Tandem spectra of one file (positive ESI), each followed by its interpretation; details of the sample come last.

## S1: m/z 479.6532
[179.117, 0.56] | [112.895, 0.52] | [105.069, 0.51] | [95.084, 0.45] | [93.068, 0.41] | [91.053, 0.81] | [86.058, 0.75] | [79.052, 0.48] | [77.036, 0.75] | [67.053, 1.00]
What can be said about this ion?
No annotation. Eluted at 5.3 min.

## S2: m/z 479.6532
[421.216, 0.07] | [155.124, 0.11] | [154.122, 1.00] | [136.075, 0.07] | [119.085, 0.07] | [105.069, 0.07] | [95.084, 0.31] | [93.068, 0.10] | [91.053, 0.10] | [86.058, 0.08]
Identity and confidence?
Small ions: 136.075 C8H10NO+. Eluted at 5.3 min.

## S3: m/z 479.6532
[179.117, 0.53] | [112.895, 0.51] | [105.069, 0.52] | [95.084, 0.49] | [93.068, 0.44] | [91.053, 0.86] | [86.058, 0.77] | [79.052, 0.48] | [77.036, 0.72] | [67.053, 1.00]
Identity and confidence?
Unassigned. Eluted at 5.3 min.

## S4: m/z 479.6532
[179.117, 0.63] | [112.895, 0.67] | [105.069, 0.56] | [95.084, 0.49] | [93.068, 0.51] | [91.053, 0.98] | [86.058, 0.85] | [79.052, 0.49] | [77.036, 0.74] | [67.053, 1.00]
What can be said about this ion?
No confident match or formula. Eluted at 5.3 min.

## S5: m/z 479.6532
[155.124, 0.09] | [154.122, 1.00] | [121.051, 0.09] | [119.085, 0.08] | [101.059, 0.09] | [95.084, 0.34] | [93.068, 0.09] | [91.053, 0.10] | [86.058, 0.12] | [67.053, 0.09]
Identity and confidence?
Small ions: 121.051 C5H5N4+. Eluted at 5.3 min.

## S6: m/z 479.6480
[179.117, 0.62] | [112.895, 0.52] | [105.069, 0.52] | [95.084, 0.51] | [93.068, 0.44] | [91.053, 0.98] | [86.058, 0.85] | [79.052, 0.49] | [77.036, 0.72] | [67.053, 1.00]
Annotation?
Not annotated. Eluted at 5.3 min.

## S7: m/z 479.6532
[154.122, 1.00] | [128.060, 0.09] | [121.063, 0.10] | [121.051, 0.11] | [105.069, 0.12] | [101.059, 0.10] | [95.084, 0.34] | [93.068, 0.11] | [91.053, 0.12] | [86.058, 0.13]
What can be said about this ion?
Small ions: 121.051 C5H5N4+. Eluted at 5.4 min.

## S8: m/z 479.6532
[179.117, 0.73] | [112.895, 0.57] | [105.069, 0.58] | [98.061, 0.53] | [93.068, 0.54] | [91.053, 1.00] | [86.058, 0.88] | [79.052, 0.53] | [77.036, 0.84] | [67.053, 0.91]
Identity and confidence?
No confident match or formula. Eluted at 5.4 min.

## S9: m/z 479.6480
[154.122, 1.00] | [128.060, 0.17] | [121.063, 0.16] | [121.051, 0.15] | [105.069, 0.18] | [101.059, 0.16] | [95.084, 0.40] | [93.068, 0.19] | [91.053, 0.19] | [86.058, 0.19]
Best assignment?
Small ions: 121.051 C5H5N4+. Eluted at 5.4 min.

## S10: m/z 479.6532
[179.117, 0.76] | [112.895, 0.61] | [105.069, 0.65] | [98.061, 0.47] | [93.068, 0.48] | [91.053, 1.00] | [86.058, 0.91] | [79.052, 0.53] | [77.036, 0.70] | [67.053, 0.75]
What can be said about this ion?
Unassigned. Eluted at 5.4 min.

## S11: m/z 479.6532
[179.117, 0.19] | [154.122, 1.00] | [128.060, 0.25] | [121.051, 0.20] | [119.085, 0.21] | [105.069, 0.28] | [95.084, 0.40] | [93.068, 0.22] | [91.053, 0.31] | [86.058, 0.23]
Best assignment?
Small ions: 121.051 C5H5N4+. Eluted at 5.4 min.

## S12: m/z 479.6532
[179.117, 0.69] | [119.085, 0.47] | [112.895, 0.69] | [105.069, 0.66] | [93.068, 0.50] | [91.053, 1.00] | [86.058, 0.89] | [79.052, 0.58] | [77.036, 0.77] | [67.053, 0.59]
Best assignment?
Not annotated. Eluted at 5.4 min.

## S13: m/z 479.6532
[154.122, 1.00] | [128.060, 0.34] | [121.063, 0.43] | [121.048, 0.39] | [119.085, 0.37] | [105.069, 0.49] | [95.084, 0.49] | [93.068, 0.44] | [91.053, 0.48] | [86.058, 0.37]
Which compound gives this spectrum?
Unassigned. Eluted at 5.4 min.

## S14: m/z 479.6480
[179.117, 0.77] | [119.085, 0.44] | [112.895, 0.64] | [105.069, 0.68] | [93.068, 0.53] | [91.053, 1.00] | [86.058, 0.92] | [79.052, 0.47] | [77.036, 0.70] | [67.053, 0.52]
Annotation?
Not annotated. Eluted at 5.4 min.

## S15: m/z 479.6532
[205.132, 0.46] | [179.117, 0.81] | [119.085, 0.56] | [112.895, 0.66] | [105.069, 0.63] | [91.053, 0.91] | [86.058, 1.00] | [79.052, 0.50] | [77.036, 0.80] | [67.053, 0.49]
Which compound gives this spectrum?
No confident match or formula. Eluted at 5.4 min.

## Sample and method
Source given for the study: Water
Preparation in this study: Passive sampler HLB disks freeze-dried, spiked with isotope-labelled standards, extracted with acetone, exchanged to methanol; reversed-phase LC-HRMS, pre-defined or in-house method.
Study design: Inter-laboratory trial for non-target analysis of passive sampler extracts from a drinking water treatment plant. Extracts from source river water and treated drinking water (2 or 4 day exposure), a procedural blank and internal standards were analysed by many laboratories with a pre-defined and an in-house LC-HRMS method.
Method: in-house method, reversed-phase LC-HRMS
Material: drinking water passive sampler extract
